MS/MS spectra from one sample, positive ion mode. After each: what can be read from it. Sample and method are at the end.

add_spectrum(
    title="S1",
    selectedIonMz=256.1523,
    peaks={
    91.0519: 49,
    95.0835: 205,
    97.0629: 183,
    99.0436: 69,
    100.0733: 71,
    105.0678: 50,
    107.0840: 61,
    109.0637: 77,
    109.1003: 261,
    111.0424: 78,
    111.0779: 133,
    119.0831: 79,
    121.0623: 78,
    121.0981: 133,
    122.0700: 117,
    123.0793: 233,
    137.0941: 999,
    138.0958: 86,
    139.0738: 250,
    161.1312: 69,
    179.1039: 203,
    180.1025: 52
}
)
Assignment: Tentative formulas, best first: C11H23NNaO4+ 0.12. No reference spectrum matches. tR 11.7 min.

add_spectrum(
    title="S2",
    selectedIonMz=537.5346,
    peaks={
    281.2942: (167, "C18H37N2+"),
    282.2775: (999, "C18H36NO+"),
    283.2807: 194,
    299.3040: (181, "C18H39N2O+")
}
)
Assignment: Ion formula probably C34H69N2O2+. This spectrum alone may not be enough to confirm it. tR 11.7 min.
Possible structures for C34H68N2O2 [M+H]+ (probability): 0.36 N-[2-(hexadecanoylamino)ethyl]hexadecanamide, CCCCCCCCCCCCCCCC(=O)NCCNC(=O)CCCCCCCCCCCCCCC | 0.64 other

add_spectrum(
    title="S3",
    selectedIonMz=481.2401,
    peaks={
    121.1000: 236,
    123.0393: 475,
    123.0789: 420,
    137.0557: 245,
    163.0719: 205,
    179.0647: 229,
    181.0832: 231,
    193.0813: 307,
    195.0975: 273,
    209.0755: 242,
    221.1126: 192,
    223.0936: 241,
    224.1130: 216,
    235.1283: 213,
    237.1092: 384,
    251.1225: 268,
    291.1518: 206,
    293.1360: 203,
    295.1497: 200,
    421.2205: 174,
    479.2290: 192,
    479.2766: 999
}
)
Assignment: Neutral losses: C2H4O2 to 421.2205. Formula: undetermined. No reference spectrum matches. tR 11.7 min.

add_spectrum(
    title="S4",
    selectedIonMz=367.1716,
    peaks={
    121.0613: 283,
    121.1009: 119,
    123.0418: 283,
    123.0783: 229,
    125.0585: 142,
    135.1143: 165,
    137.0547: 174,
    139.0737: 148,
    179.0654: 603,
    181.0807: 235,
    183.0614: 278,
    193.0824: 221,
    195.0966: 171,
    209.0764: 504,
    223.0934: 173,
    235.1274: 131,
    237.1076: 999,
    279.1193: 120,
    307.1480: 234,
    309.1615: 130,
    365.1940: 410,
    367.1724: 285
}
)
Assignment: Ion formula probably C17H28NaO7+. This spectrum alone may not be enough to confirm it. tR 11.8 min.

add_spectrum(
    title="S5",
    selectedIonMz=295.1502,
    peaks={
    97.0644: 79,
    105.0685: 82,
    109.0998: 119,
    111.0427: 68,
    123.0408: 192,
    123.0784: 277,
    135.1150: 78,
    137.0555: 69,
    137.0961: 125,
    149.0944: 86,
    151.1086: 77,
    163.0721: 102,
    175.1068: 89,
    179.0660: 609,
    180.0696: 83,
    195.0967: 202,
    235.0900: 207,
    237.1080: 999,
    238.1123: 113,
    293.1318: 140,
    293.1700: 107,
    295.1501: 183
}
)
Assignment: Ion formula probably C14H24NaO5+. This scan alone may not settle the call. tR 11.8 min.

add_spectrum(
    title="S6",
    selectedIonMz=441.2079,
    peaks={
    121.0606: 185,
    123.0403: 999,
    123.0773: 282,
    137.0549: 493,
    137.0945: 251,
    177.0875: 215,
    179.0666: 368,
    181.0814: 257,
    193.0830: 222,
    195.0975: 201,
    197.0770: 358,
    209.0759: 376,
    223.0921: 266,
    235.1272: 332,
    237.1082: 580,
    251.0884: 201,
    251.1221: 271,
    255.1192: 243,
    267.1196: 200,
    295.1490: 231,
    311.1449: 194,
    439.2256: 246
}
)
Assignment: Neutral losses: C6H10O4 to 295.1490. Formula: undetermined. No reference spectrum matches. tR 11.9 min.

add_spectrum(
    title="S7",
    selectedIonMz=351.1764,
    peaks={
    109.0990: 109,
    123.0413: 189,
    137.0549: 105,
    163.0697: 174,
    165.0504: 160,
    179.0671: 261,
    181.0795: 179,
    193.0817: 267,
    209.0777: 235,
    221.0764: 114,
    223.0921: 255,
    235.0934: (999, "C11H16NaO4+"),
    237.1068: 325,
    263.1262: 198,
    291.1219: (294, "C14H20NaO5+"),
    291.1555: (246, "C15H24NaO4+"),
    293.1346: (972, "C14H22NaO5+"),
    295.1494: 108,
    349.1666: 169,
    349.1948: 326,
    349.2372: 106,
    351.1770: (757, "precursor")
}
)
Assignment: Ion C17H28NaO6+, likely [M+Na]+ of C17H28O6; structure open. tR 12.1 min.

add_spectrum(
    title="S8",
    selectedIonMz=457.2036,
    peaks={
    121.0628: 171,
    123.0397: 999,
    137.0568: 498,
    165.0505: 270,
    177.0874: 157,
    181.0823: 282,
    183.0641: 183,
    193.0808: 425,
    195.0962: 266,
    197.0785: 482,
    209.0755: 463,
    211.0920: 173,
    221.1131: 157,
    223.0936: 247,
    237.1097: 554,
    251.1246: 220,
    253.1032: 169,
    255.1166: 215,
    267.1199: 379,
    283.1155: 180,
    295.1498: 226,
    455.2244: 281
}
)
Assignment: Ion C20H34NaO10+, likely [M+Na]+ of C20H34O10; structure open. tR 12.2 min.

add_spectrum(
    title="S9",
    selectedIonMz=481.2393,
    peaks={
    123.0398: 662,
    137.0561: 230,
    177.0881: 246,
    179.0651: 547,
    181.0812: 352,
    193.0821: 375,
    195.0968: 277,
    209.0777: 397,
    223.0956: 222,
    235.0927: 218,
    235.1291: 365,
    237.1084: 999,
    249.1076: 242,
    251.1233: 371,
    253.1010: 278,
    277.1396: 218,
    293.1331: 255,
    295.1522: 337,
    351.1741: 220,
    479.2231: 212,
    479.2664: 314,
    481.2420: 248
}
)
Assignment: Ion formula probably C23H38NaO9+. This scan alone may not settle the call. tR 12.2 min.

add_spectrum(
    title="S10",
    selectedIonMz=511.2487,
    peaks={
    121.0591: 331,
    123.0390: 999,
    137.0554: 255,
    163.0716: 295,
    177.0870: (274, "C6H13N2O4+"),
    179.0653: 388,
    181.0811: 307,
    193.0821: 454,
    195.0971: 276,
    197.0770: 330,
    205.0813: (267, "C7H13N2O5+"),
    209.0769: 719,
    223.0902: 330,
    237.1083: 674,
    251.1232: (338, "C9H19N2O6+"),
    253.1026: 291,
    265.0993: 269,
    267.1185: 359,
    279.1162: 239,
    295.1504: 254,
    509.2553: 414,
    511.2518: (261, "precursor")
}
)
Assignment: Ion formula probably C22H35N6O8+. This spectrum alone may not be enough to confirm it. tR 12.2 min.
Possible structures for C22H34N6O8 [M+H]+ (probability): 0.39 CC(NC(=O)C1CCCN1C(=O)CNC(=O)C1CC(O)CN1C(=O)C1CCCN1C(=O)CN)C(=O)O | 0.61 other

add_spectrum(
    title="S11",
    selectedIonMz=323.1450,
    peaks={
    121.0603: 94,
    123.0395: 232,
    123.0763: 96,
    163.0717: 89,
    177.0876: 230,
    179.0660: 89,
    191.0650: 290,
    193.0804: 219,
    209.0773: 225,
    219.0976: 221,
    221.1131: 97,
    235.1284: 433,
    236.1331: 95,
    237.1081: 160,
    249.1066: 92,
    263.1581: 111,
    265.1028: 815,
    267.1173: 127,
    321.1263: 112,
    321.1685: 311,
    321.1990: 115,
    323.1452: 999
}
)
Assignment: Ion formula probably C15H24NaO6+. This scan alone may not settle the call. tR 12.3 min.

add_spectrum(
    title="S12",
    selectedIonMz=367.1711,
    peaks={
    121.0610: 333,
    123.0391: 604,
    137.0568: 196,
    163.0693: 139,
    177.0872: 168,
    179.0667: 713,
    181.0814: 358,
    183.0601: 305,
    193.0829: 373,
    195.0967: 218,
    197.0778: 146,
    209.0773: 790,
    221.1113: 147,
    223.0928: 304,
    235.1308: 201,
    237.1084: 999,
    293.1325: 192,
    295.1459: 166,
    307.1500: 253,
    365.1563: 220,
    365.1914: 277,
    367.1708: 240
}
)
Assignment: Ion formula probably C17H28NaO7+. This spectrum alone may not be enough to confirm it. tR 12.3 min.

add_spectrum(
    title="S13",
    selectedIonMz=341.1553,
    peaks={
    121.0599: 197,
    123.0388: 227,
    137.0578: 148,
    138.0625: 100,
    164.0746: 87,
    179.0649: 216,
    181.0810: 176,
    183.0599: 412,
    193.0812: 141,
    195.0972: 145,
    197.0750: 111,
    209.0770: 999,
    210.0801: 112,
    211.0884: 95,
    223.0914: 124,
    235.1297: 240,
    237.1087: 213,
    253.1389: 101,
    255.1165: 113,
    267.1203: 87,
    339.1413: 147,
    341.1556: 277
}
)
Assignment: Formula: undetermined. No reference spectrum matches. tR 12.5 min.

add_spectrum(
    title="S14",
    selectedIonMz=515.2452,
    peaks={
    123.0396: 999,
    137.0549: 394,
    165.0524: 164,
    179.0666: 305,
    181.0806: 404,
    193.0813: 179,
    195.0990: 324,
    197.0770: 522,
    209.0761: 355,
    211.0928: 194,
    223.0927: 206,
    235.1300: 161,
    237.1075: 456,
    251.1258: (261, "C10H15N6O2+"),
    253.1038: 238,
    255.1180: 311,
    267.1232: 314,
    271.1124: 221,
    283.1137: 177,
    295.1491: (218, "C11H23N2O7+"),
    385.1848: 151,
    515.2427: (166, "precursor")
}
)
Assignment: Ion formula probably C21H35N6O9+. This spectrum alone may not be enough to confirm it. tR 12.5 min.

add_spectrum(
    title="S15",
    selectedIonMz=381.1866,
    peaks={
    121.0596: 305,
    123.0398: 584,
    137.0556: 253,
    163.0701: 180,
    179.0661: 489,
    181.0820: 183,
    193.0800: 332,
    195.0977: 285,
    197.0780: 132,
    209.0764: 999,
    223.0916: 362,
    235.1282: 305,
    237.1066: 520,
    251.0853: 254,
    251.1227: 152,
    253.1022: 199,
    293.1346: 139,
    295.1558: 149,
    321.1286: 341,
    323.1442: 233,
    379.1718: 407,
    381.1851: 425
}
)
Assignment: Composition C18H30NaO7+; not identified further. This scan alone may not settle the call. tR 12.6 min.

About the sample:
Source given for the study: food metagenome
MS platform: maXis
Method: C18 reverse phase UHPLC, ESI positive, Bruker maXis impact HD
Material: not entered
Dataset: GFOP - Food - Beverage - Data set 1
Accession: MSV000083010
